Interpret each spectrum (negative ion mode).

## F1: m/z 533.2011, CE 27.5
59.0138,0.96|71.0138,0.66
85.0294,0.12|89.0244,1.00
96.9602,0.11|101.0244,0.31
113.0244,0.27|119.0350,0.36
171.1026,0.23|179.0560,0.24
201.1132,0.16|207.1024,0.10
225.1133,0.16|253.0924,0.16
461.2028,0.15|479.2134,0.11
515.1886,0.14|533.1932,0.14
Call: Fragments with one fitting formula: 113.0244 C5H5O3-, 101.0244 C4H5O3-, 89.0244 C3H5O3-, 85.0294 C4H5O2-, 71.0138 C3H3O2-, 59.0138 C2H3O2-. No formula scored well. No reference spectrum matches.

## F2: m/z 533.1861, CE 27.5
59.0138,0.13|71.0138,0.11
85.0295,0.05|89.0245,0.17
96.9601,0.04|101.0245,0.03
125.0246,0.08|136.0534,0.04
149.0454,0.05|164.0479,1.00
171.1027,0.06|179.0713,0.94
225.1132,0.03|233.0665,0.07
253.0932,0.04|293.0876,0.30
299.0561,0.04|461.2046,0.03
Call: Best ion formula, uncertain: C23H33O14-. Likely class: Organooxygen compounds.
Peak formulas, by exact mass: 233.0665: C9H13O7-; 179.0713: C10H11O3-; 171.1027: C9H15O3-; 164.0479: C9H8O3-•; 149.0454: C5H9O5-; 125.0246: C6H5O3-; 89.0245: C3H5O3-; 85.0295: C4H5O2-; 71.0138: C3H3O2-; 59.0138: C2H3O2-

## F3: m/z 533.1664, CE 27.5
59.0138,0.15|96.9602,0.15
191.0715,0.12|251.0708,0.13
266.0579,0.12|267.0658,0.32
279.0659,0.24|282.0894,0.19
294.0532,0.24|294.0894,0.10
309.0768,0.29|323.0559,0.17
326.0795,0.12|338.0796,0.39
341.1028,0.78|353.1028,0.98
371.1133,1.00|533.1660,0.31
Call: Likely formula C26H30O12 ([M-H]-, ion C26H29O12-).

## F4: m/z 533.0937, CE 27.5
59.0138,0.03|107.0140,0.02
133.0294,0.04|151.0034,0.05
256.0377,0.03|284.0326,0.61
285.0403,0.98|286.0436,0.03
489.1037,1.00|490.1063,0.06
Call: Tentatively UNII-Y21Y84KXUM, O=C(O)CC(=O)OCC1OC(Oc2c(-c3ccc(O)cc3)oc3cc(O)cc(O)c3c2=O)C(O)C(O)C1O or a related isomer (C24H22O14, [M-H]-). Likely class: Flavonoids.
Peak formulas, by exact mass: 489.1037: C23H21O12-; 284.0326: C15H8O6-•; 133.0294: C8H5O2-
Chance of each structure for C24H22O14 [M-H]-: UNII-Y21Y84KXUM, O=C(O)CC(=O)OCC1OC(Oc2c(-c3ccc(O)cc3)oc3cc(O)cc(O)c3c2=O)C(O)C(O)C1O, p=35%; O=C(O)CC(=O)OC1C(CO)OC(Oc2c(-c3ccc(O)cc3)oc3cc(O)cc(O)c3c2=O)C(O)C1O, p=8%; O=C(O)CC(=O)OC1C(O)C(CO)OC(Oc2c(-c3ccc(O)cc3)oc3cc(O)cc(O)c3c2=O)C1O, p=7%; other, p=50%

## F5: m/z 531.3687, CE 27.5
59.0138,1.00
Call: Best ion formula, uncertain: C32H51O6-.
Peak formulas, by exact mass: 59.0138: C2H3O2-

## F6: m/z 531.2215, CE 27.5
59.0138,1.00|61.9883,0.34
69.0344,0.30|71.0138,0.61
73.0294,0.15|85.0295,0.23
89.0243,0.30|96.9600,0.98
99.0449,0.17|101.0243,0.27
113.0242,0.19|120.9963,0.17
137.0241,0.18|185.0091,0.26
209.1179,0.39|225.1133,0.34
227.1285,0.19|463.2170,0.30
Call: Fragments with one fitting formula: 113.0242 C5H5O3-, 101.0243 C4H5O3-, 99.0449 C5H7O2-, 89.0243 C3H5O3-, 85.0295 C4H5O2-, 73.0294 C3H5O2-, 71.0138 C3H3O2-, 69.0344 C4H5O-, 59.0138 C2H3O2-. No formula scored well. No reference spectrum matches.

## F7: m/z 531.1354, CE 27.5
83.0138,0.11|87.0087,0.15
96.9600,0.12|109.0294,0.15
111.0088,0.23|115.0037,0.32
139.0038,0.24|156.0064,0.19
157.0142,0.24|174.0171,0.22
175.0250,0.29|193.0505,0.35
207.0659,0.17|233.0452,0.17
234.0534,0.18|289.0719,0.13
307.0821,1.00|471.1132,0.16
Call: The ion is C22H27O15-.
Peak formulas, by exact mass: 289.0719: C15H13O6-; 234.0534: C12H10O5-•; 207.0659: C11H11O4-; 193.0505: C10H9O4-; 175.0250: C6H7O6-; 174.0171: C6H6O6-•; 157.0142: C6H5O5-; 156.0064: C6H4O5-•; 115.0037: C4H3O4-; 111.0088: C5H3O3-; 109.0294: C6H5O2-; 87.0087: C3H3O3-; 83.0138: C4H3O2-

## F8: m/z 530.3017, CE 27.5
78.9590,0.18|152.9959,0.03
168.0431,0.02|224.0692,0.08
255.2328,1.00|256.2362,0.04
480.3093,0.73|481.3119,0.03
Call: Probably LPC 16:0, C24H50NO7P, as [M+Cl]-.
Peak formulas, by exact mass: 255.2328: C16H31O2-; 224.0692: C7H15NO5P-

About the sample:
Source given for the study: Boehmeria nivea
Mass spectrometer: Q Exactive
Project: Reference metabolome of Boehmeria nivea, several tissues, redundant spectra removed
